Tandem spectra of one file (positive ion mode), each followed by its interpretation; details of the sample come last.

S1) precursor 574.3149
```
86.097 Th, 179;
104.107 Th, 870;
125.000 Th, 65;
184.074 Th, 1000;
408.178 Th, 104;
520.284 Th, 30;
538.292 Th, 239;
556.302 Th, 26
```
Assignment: C28H49NO9P+; most likely C28H48NO9P as [M+H]+. No structure assigned. Elutes at 4.1 min.
Fragment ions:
- 86.097 = C5H12N+
- 104.107 = C5H14NO+
- 125.000 = C2H6O4P+
- 184.074 = C5H15NO4P+

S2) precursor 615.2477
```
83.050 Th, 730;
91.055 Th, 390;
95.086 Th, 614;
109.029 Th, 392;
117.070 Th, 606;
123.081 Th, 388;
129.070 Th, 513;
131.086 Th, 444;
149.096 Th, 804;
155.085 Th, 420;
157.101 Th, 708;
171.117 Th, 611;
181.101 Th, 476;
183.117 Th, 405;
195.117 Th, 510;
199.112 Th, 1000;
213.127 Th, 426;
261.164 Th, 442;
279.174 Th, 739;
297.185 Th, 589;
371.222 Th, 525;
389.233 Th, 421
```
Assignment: Ion formula probably C29H43O12S+. Elutes at 4.1 min.
Fragment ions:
- 83.050 = C5H7O+
- 91.055 = C7H7+
- 95.086 = C7H11+
- 109.029 = C6H5O2+
- 117.070 = C9H9+
- 123.081 = C8H11O+
- 129.070 = C10H9+
- 131.086 = C10H11+
- 149.096 = C10H13O+
- 155.085 = C12H11+
- 157.101 = C12H13+
- 171.117 = C13H15+
- 181.101 = C14H13+
- 183.117 = C14H15+
- 195.117 = C15H15+
- 199.112 = C14H15O+
- 279.174 = C20H23O+
- 297.185 = C20H25O2+
- 389.233 = C23H33O5+

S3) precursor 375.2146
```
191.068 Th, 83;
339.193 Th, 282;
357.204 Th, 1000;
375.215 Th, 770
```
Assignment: The ion is C20H32NaO5+. Elutes at 4.1 min.

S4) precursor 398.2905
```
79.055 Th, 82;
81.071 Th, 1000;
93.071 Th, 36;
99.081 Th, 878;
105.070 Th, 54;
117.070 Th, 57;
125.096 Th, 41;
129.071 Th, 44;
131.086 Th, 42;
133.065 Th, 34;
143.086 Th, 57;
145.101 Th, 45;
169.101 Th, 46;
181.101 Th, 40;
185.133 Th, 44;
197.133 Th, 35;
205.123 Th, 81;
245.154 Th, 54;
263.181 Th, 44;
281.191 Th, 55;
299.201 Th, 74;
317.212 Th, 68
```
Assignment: C22H40NO5+; most likely C22H36O5 as [M+NH4]+. No structure assigned. Elutes at 4.1 min.
Fragment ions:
- 79.055 = C6H7+
- 81.071 = C6H9+
- 99.081 = C6H11O+
- 105.070 = C8H9+
- 117.070 = C9H9+
- 125.096 = C8H13O+
- 129.071 = C10H9+
- 131.086 = C10H11+
- 143.086 = C11H11+
- 145.101 = C11H13+
- 169.101 = C13H13+
- 181.101 = C14H13+
- 185.133 = C14H17+
- 205.123 = C13H17O2+ (C9H23NO3 lost)
- 281.191 = C20H25O+ (C2H15NO4 lost)
- 317.212 = C20H29O3+ (C2H11NO2 lost)

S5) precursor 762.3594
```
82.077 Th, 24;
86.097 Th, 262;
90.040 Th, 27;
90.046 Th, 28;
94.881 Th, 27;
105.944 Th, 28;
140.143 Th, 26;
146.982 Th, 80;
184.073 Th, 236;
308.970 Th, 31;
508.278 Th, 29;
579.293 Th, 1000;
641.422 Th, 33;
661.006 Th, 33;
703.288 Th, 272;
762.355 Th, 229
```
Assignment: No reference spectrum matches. Formula: undetermined. Mass differences fit C3H9N to 703.288. Small ions: 86.097 C5H12N+. Elutes at 4.1 min.

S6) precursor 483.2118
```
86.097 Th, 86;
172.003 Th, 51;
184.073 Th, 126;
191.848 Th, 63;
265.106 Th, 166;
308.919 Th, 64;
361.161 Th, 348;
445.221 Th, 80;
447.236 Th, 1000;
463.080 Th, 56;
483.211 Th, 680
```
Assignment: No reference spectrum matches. Formula: undetermined. Mass differences fit HCl to 447.236. Small ions: 86.097 C5H12N+. Elutes at 4.3 min.

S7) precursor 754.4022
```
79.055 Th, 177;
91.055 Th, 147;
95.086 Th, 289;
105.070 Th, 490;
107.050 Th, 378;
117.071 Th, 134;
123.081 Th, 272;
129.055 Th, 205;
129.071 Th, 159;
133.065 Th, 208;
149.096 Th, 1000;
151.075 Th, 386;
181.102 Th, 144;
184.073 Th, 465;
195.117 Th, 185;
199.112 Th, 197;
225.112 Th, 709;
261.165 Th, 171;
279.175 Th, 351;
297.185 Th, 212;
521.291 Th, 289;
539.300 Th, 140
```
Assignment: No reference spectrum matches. Formula: undetermined. Small ions: 149.096 C10H13O+, 133.065 C9H9O+, 129.071 C10H9+, 129.055 C6H9O3+, 123.081 C8H11O+, 117.071 C9H9+, 107.050 C7H7O+, 105.070 C8H9+, 95.086 C7H11+, 79.055 C6H7+. Elutes at 4.3 min.

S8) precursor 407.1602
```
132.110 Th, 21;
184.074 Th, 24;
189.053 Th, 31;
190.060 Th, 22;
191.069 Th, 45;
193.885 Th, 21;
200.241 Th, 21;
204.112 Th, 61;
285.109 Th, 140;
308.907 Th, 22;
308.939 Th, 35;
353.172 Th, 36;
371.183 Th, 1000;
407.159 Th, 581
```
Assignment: C20H29ClNaO5+; most likely C20H29ClO5 as [M+Na]+. No structure assigned. Elutes at 4.3 min.

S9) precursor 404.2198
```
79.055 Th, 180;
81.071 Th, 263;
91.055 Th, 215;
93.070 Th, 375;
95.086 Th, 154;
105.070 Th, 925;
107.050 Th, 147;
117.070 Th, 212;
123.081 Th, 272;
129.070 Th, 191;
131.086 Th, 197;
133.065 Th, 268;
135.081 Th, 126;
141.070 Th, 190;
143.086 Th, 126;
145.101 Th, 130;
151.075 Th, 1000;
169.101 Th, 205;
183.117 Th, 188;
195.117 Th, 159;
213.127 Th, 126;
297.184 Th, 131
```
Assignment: C20H35ClNO5+; most likely C20H31ClO5 as [M+NH4]+. No structure assigned. Another ion of the same compound would help confirm this. Elutes at 4.5 min.
Fragment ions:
- 79.055 = C6H7+
- 81.071 = C6H9+
- 91.055 = C7H7+
- 93.070 = C7H9+
- 95.086 = C7H11+
- 105.070 = C8H9+
- 107.050 = C7H7O+
- 117.070 = C9H9+
- 123.081 = C8H11O+
- 129.070 = C10H9+
- 131.086 = C10H11+
- 133.065 = C9H9O+
- 135.081 = C9H11O+
- 141.070 = C11H9+
- 143.086 = C11H11+
- 145.101 = C11H13+
- 151.075 = C9H11O2+
- 183.117 = C14H15+
- 195.117 = C15H15+
- 213.127 = C15H17O+ (C5H18ClNO4 lost)
- 297.184 = C14H30ClO4+ (C6H5NO lost)

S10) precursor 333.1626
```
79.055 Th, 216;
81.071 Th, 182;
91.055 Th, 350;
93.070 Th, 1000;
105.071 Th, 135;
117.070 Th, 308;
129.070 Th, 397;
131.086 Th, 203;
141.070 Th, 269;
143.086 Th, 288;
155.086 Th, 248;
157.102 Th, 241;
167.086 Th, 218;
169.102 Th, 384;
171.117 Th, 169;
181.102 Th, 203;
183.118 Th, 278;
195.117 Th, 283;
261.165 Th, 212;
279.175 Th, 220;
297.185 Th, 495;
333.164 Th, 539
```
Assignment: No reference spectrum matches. Formula: undetermined. Small ions: 171.117 C13H15+, 169.102 C13H13+, 157.102 C12H13+, 155.086 C12H11+, 143.086 C11H11+, 141.070 C11H9+, 131.086 C10H11+, 129.070 C10H9+, 117.070 C9H9+, 105.071 C8H9+, 93.070 C7H9+, 91.055 C7H7+, 81.071 C6H9+, 79.055 C6H7+. Possible markers: 91.055 (benzyl or tropylium). Elutes at 4.5 min.

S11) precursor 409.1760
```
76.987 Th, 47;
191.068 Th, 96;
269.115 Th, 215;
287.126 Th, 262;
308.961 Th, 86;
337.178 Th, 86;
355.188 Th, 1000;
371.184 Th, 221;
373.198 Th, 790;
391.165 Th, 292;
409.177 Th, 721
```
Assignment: C20H31ClNaO5+; most likely C20H31ClO5 as [M+Na]+. No structure assigned. Elutes at 4.5 min.

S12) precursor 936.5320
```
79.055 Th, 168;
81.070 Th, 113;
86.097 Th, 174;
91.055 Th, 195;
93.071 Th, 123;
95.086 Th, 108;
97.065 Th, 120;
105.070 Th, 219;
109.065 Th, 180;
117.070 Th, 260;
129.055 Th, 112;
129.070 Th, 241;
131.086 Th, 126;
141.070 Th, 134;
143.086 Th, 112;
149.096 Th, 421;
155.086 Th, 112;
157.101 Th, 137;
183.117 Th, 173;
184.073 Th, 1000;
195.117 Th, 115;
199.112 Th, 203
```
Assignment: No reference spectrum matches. Formula: undetermined. Small ions: 155.086 C12H11+, 149.096 C10H13O+, 143.086 C11H11+, 141.070 C11H9+, 131.086 C10H11+, 129.070 C10H9+, 129.055 C6H9O3+, 117.070 C9H9+, 109.065 C7H9O+, 105.070 C8H9+, 97.065 C6H9O+, 95.086 C7H11+, 93.071 C7H9+, 91.055 C7H7+, 86.097 C5H12N+, 81.070 C6H9+, 79.055 C6H7+. Possible markers: 91.055 (benzyl or tropylium). Elutes at 4.6 min.

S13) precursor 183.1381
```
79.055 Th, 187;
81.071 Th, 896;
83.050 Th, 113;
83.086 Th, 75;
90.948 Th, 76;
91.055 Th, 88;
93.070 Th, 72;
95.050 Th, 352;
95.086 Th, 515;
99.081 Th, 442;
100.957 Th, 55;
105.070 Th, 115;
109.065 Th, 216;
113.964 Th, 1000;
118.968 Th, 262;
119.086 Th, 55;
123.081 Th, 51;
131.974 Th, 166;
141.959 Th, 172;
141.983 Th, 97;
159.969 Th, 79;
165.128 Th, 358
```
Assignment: C11H19O2+; most likely C11H18O2 as [M+H]+. No structure assigned. Elutes at 4.6 min.
Fragment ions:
- 79.055 = C6H7+ (C5H12O2 lost)
- 81.071 = C6H9+ (C5H10O2 lost)
- 83.050 = C5H7O+ (C6H12O lost)
- 83.086 = C6H11+ (C5H8O2 lost)
- 91.055 = C7H7+ (C4H12O2 lost)
- 93.070 = C7H9+ (C4H10O2 lost)
- 95.050 = C6H7O+ (C5H12O lost)
- 95.086 = C7H11+ (C4H8O2 lost)
- 99.081 = C6H11O+ (C5H8O lost)
- 105.070 = C8H9+ (C3H10O2 lost)
- 109.065 = C7H9O+ (C4H10O lost)
- 119.086 = C9H11+ (C2H8O2 lost)
- 123.081 = C8H11O+ (C3H8O lost)
- 165.128 = C11H17O+ (H2O lost)

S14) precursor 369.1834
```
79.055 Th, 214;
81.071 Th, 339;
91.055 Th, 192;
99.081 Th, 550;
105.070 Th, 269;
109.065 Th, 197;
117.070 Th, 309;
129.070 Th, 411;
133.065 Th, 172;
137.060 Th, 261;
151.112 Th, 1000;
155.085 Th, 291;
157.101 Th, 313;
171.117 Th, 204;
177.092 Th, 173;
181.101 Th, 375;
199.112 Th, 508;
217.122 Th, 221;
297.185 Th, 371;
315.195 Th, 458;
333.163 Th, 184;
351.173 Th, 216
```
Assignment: Ion formula probably C20H30ClO4+. Another ion of the same compound would help confirm this. Elutes at 5.0 min.
Fragment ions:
- 79.055 = C6H7+
- 81.071 = C6H9+
- 91.055 = C7H7+
- 99.081 = C6H11O+
- 105.070 = C8H9+
- 109.065 = C7H9O+
- 117.070 = C9H9+
- 129.070 = C10H9+
- 133.065 = C9H9O+
- 137.060 = C8H9O2+
- 151.112 = C10H15O+
- 155.085 = C12H11+
- 157.101 = C12H13+
- 171.117 = C13H15+ (C7H15ClO4 lost)
- 177.092 = C11H13O2+ (C9H17ClO2 lost)
- 181.101 = C14H13+ (C6H17ClO4 lost)
- 199.112 = C14H15O+ (C6H15ClO3 lost)
- 217.122 = C14H17O2+ (C6H13ClO2 lost)
- 297.185 = C20H25O2+ (H5ClO2 lost)
- 333.163 = C20H26ClO2+ (2 H2O lost)
- 351.173 = C20H28ClO3+ (H2O lost)

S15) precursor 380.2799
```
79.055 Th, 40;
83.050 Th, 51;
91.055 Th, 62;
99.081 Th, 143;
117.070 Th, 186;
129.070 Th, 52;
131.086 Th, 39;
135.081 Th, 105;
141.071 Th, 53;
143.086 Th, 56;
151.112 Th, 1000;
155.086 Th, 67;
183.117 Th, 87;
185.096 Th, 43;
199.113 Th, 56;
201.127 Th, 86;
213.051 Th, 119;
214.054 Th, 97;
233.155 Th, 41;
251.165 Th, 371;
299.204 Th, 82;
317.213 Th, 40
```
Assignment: C22H38NO4+; most likely C22H34O4 as [M+NH4]+. No structure assigned. Elutes at 5.2 min.
Fragment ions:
- 83.050 = C5H7O+
- 91.055 = C7H7+
- 99.081 = C6H11O+
- 117.070 = C9H9+
- 129.070 = C10H9+
- 135.081 = C9H11O+
- 141.071 = C11H9+
- 143.086 = C11H11+
- 151.112 = C10H15O+
- 155.086 = C12H11+
- 183.117 = C14H15+ (C8H23NO4 lost)
- 185.096 = C13H13O+ (C9H25NO3 lost)
- 199.113 = C14H15O+ (C8H23NO3 lost)
- 201.127 = C14H17O+ (C8H21NO3 lost)
- 233.155 = C15H21O2+ (C7H17NO2 lost)
- 251.165 = C15H23O3+ (C7H15NO lost)

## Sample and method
Species: Stachytarpheta cayennensis
Instrument: Q Exactive
Latitude and longitude as deposited: 21.64 N, 158.07 W
Material: plant
Method: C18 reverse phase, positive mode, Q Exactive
Extract: methanol-water (4:1)
Title: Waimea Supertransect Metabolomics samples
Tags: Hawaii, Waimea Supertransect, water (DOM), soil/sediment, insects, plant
